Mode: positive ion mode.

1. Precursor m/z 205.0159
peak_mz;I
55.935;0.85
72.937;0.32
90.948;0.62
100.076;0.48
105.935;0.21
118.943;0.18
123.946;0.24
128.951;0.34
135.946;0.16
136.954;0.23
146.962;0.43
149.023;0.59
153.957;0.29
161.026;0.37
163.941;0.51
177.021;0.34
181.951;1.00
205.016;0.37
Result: Likely inorganic or metal-containing ion. It comes off at 108 s.

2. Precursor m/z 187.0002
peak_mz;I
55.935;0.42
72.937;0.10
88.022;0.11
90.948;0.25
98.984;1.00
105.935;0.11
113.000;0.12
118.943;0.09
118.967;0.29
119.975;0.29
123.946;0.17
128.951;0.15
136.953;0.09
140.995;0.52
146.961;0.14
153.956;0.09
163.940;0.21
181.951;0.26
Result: Tentatively 3-phosphoglyceric acid, O=C(O)C(O)COP(=O)(O)O (C3H7O7P, [M+H]+). Much of the strong signal is not assigned to this ion. It comes off at 70 s.

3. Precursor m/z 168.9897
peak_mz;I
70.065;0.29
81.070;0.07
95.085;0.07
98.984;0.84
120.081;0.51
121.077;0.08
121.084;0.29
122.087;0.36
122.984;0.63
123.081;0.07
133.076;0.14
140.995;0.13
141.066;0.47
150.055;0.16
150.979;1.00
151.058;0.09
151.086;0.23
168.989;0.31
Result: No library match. Formula: undetermined. Precursor loses H2O to 150.979, CO to 140.995, CH2O2 to 122.984. It comes off at 82 s.

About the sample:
Organism or sample type: Mus musculus
MS platform: Q Exactive
Study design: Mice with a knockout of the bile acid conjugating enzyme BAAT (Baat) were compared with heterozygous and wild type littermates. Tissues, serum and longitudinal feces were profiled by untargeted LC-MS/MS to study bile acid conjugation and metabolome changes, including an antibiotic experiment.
Material: blood serum
Extract: 70% methanol
Data set: BAAT knockout mouse metabolome
Keywords: Mouse, bile acid, BAAT
